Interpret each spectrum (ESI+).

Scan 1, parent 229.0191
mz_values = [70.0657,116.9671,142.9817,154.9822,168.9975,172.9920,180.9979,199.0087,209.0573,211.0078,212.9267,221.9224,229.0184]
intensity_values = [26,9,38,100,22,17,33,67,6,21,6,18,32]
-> Mass differences fit H2O to 211.0078, CH2O to 199.0087, C2H4O2 to 168.9975. It comes off at 5.3 min.

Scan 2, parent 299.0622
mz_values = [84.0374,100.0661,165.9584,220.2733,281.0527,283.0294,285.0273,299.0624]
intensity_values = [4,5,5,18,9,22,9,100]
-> Likely metal adduct ion. This scan alone may not settle the call. (p = 0.73). It comes off at 5.5 min.

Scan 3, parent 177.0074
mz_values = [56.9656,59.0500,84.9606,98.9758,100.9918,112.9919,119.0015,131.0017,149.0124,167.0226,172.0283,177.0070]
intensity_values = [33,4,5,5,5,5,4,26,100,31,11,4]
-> Probably not a sample metabolite as such: calcium adduct ion, CaC4H9O5+. (p = 0.97). It comes off at 6.0 min.

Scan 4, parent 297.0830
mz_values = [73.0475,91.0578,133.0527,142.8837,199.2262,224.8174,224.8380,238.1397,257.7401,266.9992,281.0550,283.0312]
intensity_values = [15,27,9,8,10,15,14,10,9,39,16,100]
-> Probably not a sample metabolite as such: iron adduct ion, FeC10H25O4S+. (p = 0.68). It comes off at 6.6 min.

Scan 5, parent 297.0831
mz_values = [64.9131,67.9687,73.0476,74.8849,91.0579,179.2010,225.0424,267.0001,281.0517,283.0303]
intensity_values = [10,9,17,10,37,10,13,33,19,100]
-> Probably not a sample metabolite as such: iron adduct ion, FeC10H25O4S+. (p = 0.68). It comes off at 7.1 min.

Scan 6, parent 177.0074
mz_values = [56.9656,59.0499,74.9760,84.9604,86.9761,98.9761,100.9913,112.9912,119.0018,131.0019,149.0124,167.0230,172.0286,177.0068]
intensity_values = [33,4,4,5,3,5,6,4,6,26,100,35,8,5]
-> Probably not a sample metabolite as such: calcium adduct ion, CaC4H9O5+. (p = 0.97). It comes off at 7.3 min.

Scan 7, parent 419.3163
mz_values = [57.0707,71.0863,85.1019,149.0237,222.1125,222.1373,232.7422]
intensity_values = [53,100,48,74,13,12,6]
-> Low-mass fragments fit 85.1019 C6H13+, 71.0863 C5H11+. It comes off at 7.8 min.

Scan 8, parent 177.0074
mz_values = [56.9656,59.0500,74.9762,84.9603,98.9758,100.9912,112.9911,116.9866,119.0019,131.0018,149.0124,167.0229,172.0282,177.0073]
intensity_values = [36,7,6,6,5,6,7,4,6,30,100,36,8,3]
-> Probably not a sample metabolite as such: calcium adduct ion, CaC4H9O5+. (p = 0.97). It comes off at 8.0 min.

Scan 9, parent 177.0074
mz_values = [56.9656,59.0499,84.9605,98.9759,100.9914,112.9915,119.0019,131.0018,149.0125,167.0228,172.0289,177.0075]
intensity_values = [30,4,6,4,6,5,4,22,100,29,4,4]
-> Probably not a sample metabolite as such: calcium adduct ion, CaC4H9O5+. (p = 0.97). It comes off at 8.5 min.

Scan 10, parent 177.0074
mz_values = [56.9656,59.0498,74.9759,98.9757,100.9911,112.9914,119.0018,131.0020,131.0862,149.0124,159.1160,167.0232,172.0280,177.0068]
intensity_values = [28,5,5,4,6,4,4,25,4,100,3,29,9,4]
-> Probably not a sample metabolite as such: calcium adduct ion, CaC4H9O5+. (p = 0.97). It comes off at 9.1 min.

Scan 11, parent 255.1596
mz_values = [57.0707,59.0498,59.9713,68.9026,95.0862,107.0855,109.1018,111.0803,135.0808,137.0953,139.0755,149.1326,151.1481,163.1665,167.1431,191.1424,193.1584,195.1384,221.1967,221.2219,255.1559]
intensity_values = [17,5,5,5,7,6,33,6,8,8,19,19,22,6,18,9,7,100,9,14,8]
annotation = ["C4H9+","C3H7O+","","","C7H11+","C8H11+","C8H13+","C7H11O+","C9H11O+","","C8H11O2+","C11H17+","C11H19+","","C11H19O+ (loss of C3H4O3)","","C13H21O+ (loss of CH2O3)","C12H19O2+ (loss of C2H4O2)","","",""]
-> Likely formula C14H22O4 ([M+H]+, ion C14H23O4+). (p = 0.89). It comes off at 9.6 min.

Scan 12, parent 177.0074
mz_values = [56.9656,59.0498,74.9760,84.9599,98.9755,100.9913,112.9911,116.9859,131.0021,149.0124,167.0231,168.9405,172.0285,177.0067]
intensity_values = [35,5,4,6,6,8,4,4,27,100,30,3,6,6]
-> Probably not a sample metabolite as such: calcium adduct ion, CaC4H9O5+. (p = 0.97). It comes off at 10.1 min.

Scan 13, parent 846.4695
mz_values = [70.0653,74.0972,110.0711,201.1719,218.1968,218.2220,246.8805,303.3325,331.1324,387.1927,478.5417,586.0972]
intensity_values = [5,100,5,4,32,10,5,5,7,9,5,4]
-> Low-mass fragments fit 74.0972 C4H12N+, 70.0653 C4H8N+. It comes off at 10.8 min.

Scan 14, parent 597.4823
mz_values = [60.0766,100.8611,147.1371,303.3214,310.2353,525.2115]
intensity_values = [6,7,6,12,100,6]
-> Composition C32H66N2NaO6+; not identified further. Another ion of the same compound would help confirm this. It comes off at 10.9 min.

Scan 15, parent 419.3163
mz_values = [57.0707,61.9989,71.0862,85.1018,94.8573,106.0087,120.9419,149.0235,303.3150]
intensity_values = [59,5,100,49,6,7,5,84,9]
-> Low-mass fragments fit 149.0235 C8H5O3+, 85.1018 C6H13+, 71.0862 C5H11+. It comes off at 11.2 min.

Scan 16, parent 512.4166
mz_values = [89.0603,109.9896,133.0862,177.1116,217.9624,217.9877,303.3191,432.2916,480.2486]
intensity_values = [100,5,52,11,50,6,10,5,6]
annotation = ["C4H9O2+","","C6H13O3+","","","","","",""]
-> Likely formula C26H54O8 ([M+NH4]+, ion C26H58NO8+). Likely class: Organooxygen compounds. This scan alone may not settle the call. (p = 0.89). It comes off at 12.0 min.
Structure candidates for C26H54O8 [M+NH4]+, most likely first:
Dodecylheptaglycol, CCCCCCCCCCCCOCCOCCOCCOCCOCCOCCOCCO 0.29
CCCCCCCCCCC(C)OCCOCCOCCOCCOCCOCCOCCO (in silico) 0.05
something else 0.66

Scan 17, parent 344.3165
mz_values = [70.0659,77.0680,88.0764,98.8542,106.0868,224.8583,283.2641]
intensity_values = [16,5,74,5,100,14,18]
annotation = ["C4H8N+","","C4H10NO+","","C4H12NO2+","","C18H35O2+ (loss of C2H7NO)"]
-> [M+H]+ of C20H41NO3; probably N,N-bis(2-hydroxyethyl)hexadecanamide, CCCCCCCCCCCCCCCC(=O)N(CCO)CCO or a near isomer. (p = 0.76). It comes off at 12.2 min.
Structure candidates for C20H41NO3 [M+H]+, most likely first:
N,N-bis(2-hydroxyethyl)hexadecanamide, CCCCCCCCCCCCCCCC(=O)N(CCO)CCO 0.76
something else 0.24

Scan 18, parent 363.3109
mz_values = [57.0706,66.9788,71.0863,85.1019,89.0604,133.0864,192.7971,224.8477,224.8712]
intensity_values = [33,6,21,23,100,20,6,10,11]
annotation = ["C4H9+","","C5H11+","C6H13+","","","","",""]
-> Tentatively 3,6,9,12-Tetraoxatetracosan-1-ol, CCCCCCCCCCCCOCCOCCOCCOCCO or a related isomer (C20H42O5, [M+H]+). Likely class: Organooxygen compounds. (p = 0.67). It comes off at 12.2 min.
Structure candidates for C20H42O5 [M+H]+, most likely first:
3,6,9,12-Tetraoxatetracosan-1-ol, CCCCCCCCCCCCOCCOCCOCCOCCO 0.67
something else 0.33

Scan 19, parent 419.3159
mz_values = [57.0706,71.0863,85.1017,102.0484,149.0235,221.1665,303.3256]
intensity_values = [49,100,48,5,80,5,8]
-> Low-mass fragments fit 149.0235 C8H5O3+, 85.1017 C6H13+, 71.0863 C5H11+. It comes off at 12.3 min.

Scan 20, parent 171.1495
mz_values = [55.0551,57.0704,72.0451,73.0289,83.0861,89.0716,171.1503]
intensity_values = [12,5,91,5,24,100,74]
annotation = ["C4H7+","C4H9+","C3H6NO+ (loss of C6H13N)","","C6H11+ (loss of C3H8N2O)","C3H9N2O+ (loss of C6H10)","C9H19N2O+ (precursor)"]
-> Likely formula C9H18N2O ([M+H]+, ion C9H19N2O+). (p = 0.90). It comes off at 12.5 min.
Structure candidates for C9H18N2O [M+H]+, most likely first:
3-Cyclohexyl-1,1-dimethylurea, CN(C)C(=O)NC1CCCCC1 0.28
something else 0.72

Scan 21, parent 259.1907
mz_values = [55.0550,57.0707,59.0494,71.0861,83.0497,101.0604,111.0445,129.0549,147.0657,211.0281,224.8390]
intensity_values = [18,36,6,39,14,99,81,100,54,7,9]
annotation = ["C4H7+","C4H9+","C3H7O+","C5H11+","C5H7O+","C5H9O2+","C6H7O2+","C6H9O3+","C6H11O4+","",""]
-> [M+H]+ of C14H26O4; probably Mono(2-ethylhexyl) adipate, CCCCC(CC)COC(=O)CCCCC(=O)O or a near isomer. Likely class: Fatty Acyls. (p = 0.83). It comes off at 13.6 min.
Structure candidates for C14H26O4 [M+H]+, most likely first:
Mono(2-ethylhexyl) adipate, CCCCC(CC)COC(=O)CCCCC(=O)O 0.40
Diisobutyl adipate, CC(C)COC(=O)CCCCC(=O)OCC(C)C 0.04
something else 0.56

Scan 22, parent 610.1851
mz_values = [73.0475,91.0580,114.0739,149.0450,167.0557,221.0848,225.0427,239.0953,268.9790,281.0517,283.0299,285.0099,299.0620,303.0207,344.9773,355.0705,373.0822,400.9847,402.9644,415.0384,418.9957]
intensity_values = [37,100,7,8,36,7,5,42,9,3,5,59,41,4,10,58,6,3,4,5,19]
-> Likely siloxane background ion. (p = 0.95). It comes off at 15.1 min.

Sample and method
MS platform: Q Exactive HF
Treatment: CutA protein flow injection
Medium: BG11
Run type: medium control
Extract: 20% methanol
Dataset: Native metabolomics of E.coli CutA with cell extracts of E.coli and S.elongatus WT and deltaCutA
Keywords: CutA, native metabolomics
